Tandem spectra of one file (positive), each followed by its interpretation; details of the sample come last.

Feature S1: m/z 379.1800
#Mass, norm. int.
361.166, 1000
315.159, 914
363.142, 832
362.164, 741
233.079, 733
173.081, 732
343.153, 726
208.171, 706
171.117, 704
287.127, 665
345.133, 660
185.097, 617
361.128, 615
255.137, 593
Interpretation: Reads as calcium adduct ion (CaC16H34NO4Cl+). Retention 331 s.

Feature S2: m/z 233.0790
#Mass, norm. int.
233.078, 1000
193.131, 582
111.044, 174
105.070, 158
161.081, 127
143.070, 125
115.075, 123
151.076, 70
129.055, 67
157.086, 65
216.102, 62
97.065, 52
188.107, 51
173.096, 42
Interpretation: Ion formula probably C11H14NaO4+. A better scan would help confirm this. Retention 328 s.
Fragment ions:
  97.065 C6H9O+
  105.070 C8H9+
  111.044 C6H7O2+
  115.075 C6H11O2+
  129.055 C6H9O3+
  143.070 C7H11O3+ loss of C4H3NaO
  151.076 C9H11O2+ loss of C2H3NaO2
  157.086 C8H13O3+ loss of C3HNaO
  161.081 C7H13O4+ loss of C4HNa
  233.078 precursor
Possible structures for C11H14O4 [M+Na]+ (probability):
  COc1ccc(CCC(=O)O)cc1OC, p=0.10
  not listed, p=0.90

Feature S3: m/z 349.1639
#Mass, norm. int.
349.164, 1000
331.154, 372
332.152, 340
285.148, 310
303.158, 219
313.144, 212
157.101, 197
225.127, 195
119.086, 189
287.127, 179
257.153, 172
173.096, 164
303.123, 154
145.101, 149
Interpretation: Ion C19H25O6+, likely [M+H]+ of C19H24O6; structure open. Retention 332 s.
Fragment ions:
  119.086 C9H11+
  145.101 C11H13+
  157.101 C12H13+
  173.096 C12H13O+
  225.127 C16H17O+
  257.153 C17H21O2+ loss of C2H4O4
  285.148 C18H21O3+ loss of CH2O2 + H2O
  287.127 C17H19O4+ loss of C2H6O2
  303.123 C17H19O5+ loss of C2H6O
  303.158 C18H23O4+ loss of CH2O2
  313.144 C19H21O4+ loss of 2 H2O
  331.154 C19H23O5+ loss of H2O
  349.164 precursor

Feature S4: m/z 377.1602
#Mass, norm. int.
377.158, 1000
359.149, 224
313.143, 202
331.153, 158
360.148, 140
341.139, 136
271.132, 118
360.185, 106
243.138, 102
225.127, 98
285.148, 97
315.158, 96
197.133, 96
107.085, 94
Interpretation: Ion C20H25O7+, likely [M+H]+ of C20H24O7; structure open. Retention 332 s.
Fragment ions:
  107.085 C8H11+
  197.133 C15H17+
  225.127 C16H17O+
  243.138 C16H19O2+
  271.132 C17H19O3+
  285.148 C18H21O3+ loss of C2H4O4
  313.143 C19H21O4+ loss of CH2O2 + H2O
  315.158 C19H23O4+ loss of CH2O3
  331.153 C19H23O5+ loss of CH2O2
  341.139 C20H21O5+ loss of 2 H2O
  359.149 C20H23O6+ loss of H2O
  377.158 precursor

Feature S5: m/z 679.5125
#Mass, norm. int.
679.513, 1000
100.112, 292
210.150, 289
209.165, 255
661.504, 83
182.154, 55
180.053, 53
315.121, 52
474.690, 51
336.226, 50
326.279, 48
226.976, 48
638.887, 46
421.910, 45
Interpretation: Ion C36H67N6O6+, likely [M+H]+ of C36H66N6O6; structure open. Retention 330 s.
Fragment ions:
  100.112 C6H14N+
  180.053 C8H8N2O3+•
  182.154 C11H20NO+
  209.165 C12H21N2O+
  210.150 C12H20NO2+
  315.121 C14H15N6O3+
  326.279 C18H36N3O2+
  661.504 C36H65N6O5+ loss of H2O
  679.513 precursor
Possible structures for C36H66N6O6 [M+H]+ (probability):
  O=C1CCCCC(=O)NCCCCCCNC(=O)CCCCC(=O)NCCCCCCNC(=O)CCCCC(=O)NCCCCCCN1, p=0.45
  O=C1CCCCCNC(=O)CCCCCNC(=O)CCCCCNC(=O)CCCCCNC(=O)CCCCCNC(=O)CCCCCN1, p=0.04
  not listed, p=0.51

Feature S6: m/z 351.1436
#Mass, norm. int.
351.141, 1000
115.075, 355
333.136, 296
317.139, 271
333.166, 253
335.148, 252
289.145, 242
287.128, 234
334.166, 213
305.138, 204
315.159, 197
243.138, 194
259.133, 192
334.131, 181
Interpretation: Ion C18H23O7+, likely [M+H]+ of C18H22O7; structure open. Retention 331 s.
Fragment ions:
  115.075 C6H11O2+
  243.138 C16H19O2+
  259.133 C16H19O3+ loss of C2H4O4
  287.128 C17H19O4+ loss of CH2O2 + H2O
  289.145 C17H21O4+ loss of CH2O3
  305.138 C17H21O5+ loss of CH2O2
  333.136 C18H21O6+ loss of H2O
  351.141 precursor

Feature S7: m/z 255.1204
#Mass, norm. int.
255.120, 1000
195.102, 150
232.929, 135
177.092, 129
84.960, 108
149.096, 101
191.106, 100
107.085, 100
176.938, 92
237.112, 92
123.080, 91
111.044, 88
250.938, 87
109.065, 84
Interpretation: Ion formula probably C11H20NaO5+. A better scan would help confirm this. Retention 329 s.
Fragment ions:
  107.085 C8H11+
  109.065 C7H9O+
  111.044 C6H7O2+
  123.080 C8H11O+
  149.096 C10H13O+
  177.092 C11H13O2+ loss of H7NaO3
  195.102 C11H15O3+ loss of H5NaO2
  255.120 precursor

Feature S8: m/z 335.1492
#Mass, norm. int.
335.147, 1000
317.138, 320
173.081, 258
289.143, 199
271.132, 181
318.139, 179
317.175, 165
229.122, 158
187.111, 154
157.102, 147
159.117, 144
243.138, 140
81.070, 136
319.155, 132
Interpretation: Ion C18H23O6+, likely [M+H]+ of C18H22O6; structure open. Retention 330 s.
Fragment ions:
  81.070 C6H9+
  157.102 C12H13+
  159.117 C12H15+
  173.081 C8H13O4+
  187.111 C13H15O+
  229.122 C15H17O2+
  243.138 C16H19O2+ loss of C2H4O4
  271.132 C17H19O3+ loss of CH2O2 + H2O
  289.143 C17H21O4+ loss of CH2O2
  317.138 C18H21O5+ loss of H2O
  335.147 precursor

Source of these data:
Source given for the study: environmental samples
MS platform: Q Exactive
Preparation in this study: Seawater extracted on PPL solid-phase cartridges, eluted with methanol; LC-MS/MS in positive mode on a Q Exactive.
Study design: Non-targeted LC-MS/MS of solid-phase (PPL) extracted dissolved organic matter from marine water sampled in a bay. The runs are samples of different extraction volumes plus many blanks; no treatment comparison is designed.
Sample: material: seawater dissolved organic matter; extract: PPL solid-phase extraction; method: positive mode
Project: Marine DOM Hawaii K-Bay Survey
